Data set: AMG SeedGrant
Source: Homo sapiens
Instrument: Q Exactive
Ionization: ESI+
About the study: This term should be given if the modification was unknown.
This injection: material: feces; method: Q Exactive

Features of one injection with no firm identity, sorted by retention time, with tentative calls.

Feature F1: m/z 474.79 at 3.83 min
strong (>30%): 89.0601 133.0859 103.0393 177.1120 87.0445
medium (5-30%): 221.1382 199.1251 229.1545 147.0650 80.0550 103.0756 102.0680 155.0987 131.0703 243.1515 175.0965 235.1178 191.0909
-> Small ions: 133.0859 C6H13O3+, 131.0703 C6H11O3+, 103.0756 C5H11O2+, 103.0393 C4H7O3+, 89.0601 C4H9O2+, 87.0445 C4H7O2+. Commonly read as 133.0859 (polyethylene glycol unit), 89.0601 (polyethylene glycol unit), though other structures fit.

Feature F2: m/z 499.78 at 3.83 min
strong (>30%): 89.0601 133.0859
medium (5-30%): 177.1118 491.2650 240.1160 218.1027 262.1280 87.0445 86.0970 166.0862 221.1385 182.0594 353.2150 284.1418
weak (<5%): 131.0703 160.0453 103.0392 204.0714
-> Small ions: 133.0859 C6H13O3+, 89.0601 C4H9O2+, 87.0445 C4H7O2+, 86.0970 C5H12N+. Commonly read as 133.0859 (polyethylene glycol unit), 89.0601 (polyethylene glycol unit), though other structures fit.

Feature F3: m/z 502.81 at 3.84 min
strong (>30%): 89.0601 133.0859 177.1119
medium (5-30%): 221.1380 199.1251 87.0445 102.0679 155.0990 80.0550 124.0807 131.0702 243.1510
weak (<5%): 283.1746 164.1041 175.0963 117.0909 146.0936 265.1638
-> Small ions: 133.0859 C6H13O3+, 131.0702 C6H11O3+, 89.0601 C4H9O2+, 87.0445 C4H7O2+. Commonly read as 133.0859 (polyethylene glycol unit), 89.0601 (polyethylene glycol unit), though other structures fit.

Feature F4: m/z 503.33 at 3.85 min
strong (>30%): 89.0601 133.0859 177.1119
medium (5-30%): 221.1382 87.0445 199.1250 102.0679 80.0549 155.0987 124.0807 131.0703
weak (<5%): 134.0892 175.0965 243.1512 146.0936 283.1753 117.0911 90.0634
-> Small ions: 133.0859 C6H13O3+, 131.0703 C6H11O3+, 89.0601 C4H9O2+, 87.0445 C4H7O2+. Commonly read as 133.0859 (polyethylene glycol unit), 89.0601 (polyethylene glycol unit), though other structures fit.

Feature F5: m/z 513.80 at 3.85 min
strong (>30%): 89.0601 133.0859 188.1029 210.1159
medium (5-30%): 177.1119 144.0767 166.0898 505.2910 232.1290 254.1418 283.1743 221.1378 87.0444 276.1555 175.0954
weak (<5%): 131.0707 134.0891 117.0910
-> Small ions: 144.0767 C5H10N3O2+, 133.0859 C6H13O3+, 89.0601 C4H9O2+, 87.0444 C4H7O2+. Commonly read as 133.0859 (polyethylene glycol unit), 89.0601 (polyethylene glycol unit), though other structures fit.

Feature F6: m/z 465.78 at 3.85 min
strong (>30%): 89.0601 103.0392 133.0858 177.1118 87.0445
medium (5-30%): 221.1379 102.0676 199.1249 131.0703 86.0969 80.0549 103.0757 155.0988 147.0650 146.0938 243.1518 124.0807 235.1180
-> Small ions: 133.0858 C6H13O3+, 131.0703 C6H11O3+, 103.0757 C5H11O2+, 103.0392 C4H7O3+, 89.0601 C4H9O2+, 87.0445 C4H7O2+, 86.0969 C5H12N+. Commonly read as 133.0858 (polyethylene glycol unit), 89.0601 (polyethylene glycol unit), though other structures fit.

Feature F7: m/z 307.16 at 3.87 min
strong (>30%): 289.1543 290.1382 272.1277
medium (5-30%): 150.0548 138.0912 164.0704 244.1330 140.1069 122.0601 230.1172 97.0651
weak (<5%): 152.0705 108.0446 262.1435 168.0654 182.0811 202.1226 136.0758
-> Small ions: 140.1069 C8H14NO+, 138.0912 C8H12NO+, 122.0601 C7H8NO+, 97.0651 C6H9O+.

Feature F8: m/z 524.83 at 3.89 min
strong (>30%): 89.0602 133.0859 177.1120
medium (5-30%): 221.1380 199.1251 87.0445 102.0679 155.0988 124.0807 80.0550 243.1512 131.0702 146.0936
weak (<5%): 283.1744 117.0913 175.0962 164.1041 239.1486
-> Small ions: 133.0859 C6H13O3+, 131.0702 C6H11O3+, 89.0602 C4H9O2+, 87.0445 C4H7O2+. Commonly read as 133.0859 (polyethylene glycol unit), 89.0602 (polyethylene glycol unit), though other structures fit.

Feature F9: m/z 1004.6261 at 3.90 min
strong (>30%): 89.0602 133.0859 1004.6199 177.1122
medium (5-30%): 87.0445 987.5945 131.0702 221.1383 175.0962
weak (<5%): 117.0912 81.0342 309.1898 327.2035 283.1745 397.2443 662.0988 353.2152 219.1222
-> Small ions: 133.0859 C6H13O3+, 131.0702 C6H11O3+, 89.0602 C4H9O2+, 87.0445 C4H7O2+. Commonly read as 133.0859 (polyethylene glycol unit), 89.0602 (polyethylene glycol unit), though other structures fit.

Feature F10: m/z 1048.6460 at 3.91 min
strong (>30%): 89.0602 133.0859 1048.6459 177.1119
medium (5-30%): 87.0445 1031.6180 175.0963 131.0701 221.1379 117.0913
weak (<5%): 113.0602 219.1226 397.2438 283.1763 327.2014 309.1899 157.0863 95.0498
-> Small ions: 133.0859 C6H13O3+, 117.0913 C6H13O2+, 89.0602 C4H9O2+, 87.0445 C4H7O2+. Commonly read as 133.0859 (polyethylene glycol unit), 89.0602 (polyethylene glycol unit), though other structures fit.

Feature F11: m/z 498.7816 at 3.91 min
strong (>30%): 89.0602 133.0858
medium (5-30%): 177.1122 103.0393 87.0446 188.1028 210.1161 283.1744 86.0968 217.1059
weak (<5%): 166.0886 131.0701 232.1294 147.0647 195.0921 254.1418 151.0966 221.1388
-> Small ions: 103.0393 C4H7O3+, 89.0602 C4H9O2+, 87.0446 C4H7O2+, 86.0968 C5H12N+. Commonly read as 89.0602 (polyethylene glycol unit), though other structures fit.

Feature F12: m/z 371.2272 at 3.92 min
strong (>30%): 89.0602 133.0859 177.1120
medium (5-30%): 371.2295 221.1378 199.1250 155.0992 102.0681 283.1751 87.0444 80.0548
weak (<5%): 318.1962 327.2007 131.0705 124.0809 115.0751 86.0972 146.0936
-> Small ions: 133.0859 C6H13O3+, 89.0602 C4H9O2+, 87.0444 C4H7O2+. Commonly read as 133.0859 (polyethylene glycol unit), 89.0602 (polyethylene glycol unit), though other structures fit.

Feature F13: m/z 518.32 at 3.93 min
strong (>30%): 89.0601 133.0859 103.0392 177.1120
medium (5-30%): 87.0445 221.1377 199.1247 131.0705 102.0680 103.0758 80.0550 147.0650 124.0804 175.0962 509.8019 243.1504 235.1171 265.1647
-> Small ions: 133.0859 C6H13O3+, 131.0705 C6H11O3+, 103.0758 C5H11O2+, 103.0392 C4H7O3+, 89.0601 C4H9O2+, 87.0445 C4H7O2+. Commonly read as 133.0859 (polyethylene glycol unit), 89.0601 (polyethylene glycol unit), though other structures fit.

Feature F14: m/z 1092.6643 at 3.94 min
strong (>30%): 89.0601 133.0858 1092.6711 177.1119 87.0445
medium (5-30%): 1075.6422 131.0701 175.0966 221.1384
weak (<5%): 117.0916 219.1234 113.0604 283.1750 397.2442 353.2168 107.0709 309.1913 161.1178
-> Small ions: 133.0858 C6H13O3+, 89.0601 C4H9O2+, 87.0445 C4H7O2+. Commonly read as 133.0858 (polyethylene glycol unit), 89.0601 (polyethylene glycol unit), though other structures fit.

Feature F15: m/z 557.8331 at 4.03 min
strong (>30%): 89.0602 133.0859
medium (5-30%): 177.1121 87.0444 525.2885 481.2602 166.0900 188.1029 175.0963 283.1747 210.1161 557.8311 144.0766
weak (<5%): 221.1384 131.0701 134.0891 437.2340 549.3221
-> Small ions: 144.0766 C5H10N3O2+, 133.0859 C6H13O3+, 89.0602 C4H9O2+, 87.0444 C4H7O2+. Commonly read as 133.0859 (polyethylene glycol unit), 89.0602 (polyethylene glycol unit), though other structures fit.

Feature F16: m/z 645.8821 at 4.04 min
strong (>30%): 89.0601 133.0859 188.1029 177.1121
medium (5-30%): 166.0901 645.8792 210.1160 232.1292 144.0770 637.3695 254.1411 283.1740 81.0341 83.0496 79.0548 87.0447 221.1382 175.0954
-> Small ions: 133.0859 C6H13O3+, 89.0601 C4H9O2+, 87.0447 C4H7O2+, 83.0496 C5H7O+, 81.0341 C5H5O+, 79.0548 C6H7+. Commonly read as 133.0859 (polyethylene glycol unit), 89.0601 (polyethylene glycol unit), though other structures fit.

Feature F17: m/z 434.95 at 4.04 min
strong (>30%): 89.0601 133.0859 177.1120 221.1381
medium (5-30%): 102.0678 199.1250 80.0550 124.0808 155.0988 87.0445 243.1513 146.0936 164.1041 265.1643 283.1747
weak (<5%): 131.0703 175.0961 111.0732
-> Small ions: 133.0859 C6H13O3+, 89.0601 C4H9O2+, 87.0445 C4H7O2+. Commonly read as 133.0859 (polyethylene glycol unit), 89.0601 (polyethylene glycol unit), though other structures fit.

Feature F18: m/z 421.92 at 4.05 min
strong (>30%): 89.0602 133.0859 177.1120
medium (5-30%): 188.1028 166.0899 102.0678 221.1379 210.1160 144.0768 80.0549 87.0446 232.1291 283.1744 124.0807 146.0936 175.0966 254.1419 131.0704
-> Small ions: 144.0768 C5H10N3O2+, 133.0859 C6H13O3+, 131.0704 C6H11O3+, 89.0602 C4H9O2+, 87.0446 C4H7O2+. Commonly read as 133.0859 (polyethylene glycol unit), 89.0602 (polyethylene glycol unit), though other structures fit.

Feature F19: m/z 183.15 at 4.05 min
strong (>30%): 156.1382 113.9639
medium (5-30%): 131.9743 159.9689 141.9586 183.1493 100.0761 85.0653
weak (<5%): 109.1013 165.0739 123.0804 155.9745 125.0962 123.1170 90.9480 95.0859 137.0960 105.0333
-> Small ions: 156.1382 C9H18NO+, 100.0761 C5H10NO+, 85.0653 C5H9O+.

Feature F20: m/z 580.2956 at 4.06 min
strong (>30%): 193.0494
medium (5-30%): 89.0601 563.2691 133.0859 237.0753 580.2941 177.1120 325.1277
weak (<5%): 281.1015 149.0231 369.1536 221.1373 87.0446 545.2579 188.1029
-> Small ions: 133.0859 C6H13O3+, 89.0601 C4H9O2+. Commonly read as 133.0859 (polyethylene glycol unit), 89.0601 (polyethylene glycol unit), though other structures fit.

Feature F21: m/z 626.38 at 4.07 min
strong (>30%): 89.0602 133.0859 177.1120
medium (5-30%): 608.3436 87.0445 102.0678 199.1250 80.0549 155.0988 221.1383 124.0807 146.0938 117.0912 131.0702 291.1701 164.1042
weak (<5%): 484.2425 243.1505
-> Small ions: 133.0859 C6H13O3+, 131.0702 C6H11O3+, 117.0912 C6H13O2+, 89.0602 C4H9O2+, 87.0445 C4H7O2+. Commonly read as 133.0859 (polyethylene glycol unit), 89.0602 (polyethylene glycol unit), though other structures fit.

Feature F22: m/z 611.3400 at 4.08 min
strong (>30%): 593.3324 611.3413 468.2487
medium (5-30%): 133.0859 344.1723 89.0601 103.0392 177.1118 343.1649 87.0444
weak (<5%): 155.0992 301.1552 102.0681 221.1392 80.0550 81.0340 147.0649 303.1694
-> Small ions: 133.0859 C6H13O3+, 103.0392 C4H7O3+, 89.0601 C4H9O2+, 87.0444 C4H7O2+. Commonly read as 133.0859 (polyethylene glycol unit), 89.0601 (polyethylene glycol unit), though other structures fit.

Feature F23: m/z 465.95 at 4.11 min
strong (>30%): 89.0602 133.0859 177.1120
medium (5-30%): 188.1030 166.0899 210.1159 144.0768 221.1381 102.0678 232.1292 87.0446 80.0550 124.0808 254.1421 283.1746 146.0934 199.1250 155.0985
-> Small ions: 144.0768 C5H10N3O2+, 133.0859 C6H13O3+, 89.0602 C4H9O2+, 87.0446 C4H7O2+. Commonly read as 133.0859 (polyethylene glycol unit), 89.0602 (polyethylene glycol unit), though other structures fit.

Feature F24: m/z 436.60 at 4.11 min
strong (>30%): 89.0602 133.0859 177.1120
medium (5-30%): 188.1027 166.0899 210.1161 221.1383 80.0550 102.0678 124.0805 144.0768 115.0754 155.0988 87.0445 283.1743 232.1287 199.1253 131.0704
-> Small ions: 144.0768 C5H10N3O2+, 133.0859 C6H13O3+, 131.0704 C6H11O3+, 115.0754 C6H11O2+, 89.0602 C4H9O2+, 87.0445 C4H7O2+. Commonly read as 133.0859 (polyethylene glycol unit), 89.0602 (polyethylene glycol unit), though other structures fit.

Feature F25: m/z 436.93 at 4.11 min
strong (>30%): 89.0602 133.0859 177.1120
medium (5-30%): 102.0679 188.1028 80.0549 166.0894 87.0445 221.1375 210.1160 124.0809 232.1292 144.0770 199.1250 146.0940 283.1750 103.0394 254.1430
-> Small ions: 133.0859 C6H13O3+, 103.0394 C4H7O3+, 89.0602 C4H9O2+, 87.0445 C4H7O2+. Commonly read as 133.0859 (polyethylene glycol unit), 89.0602 (polyethylene glycol unit), though other structures fit.
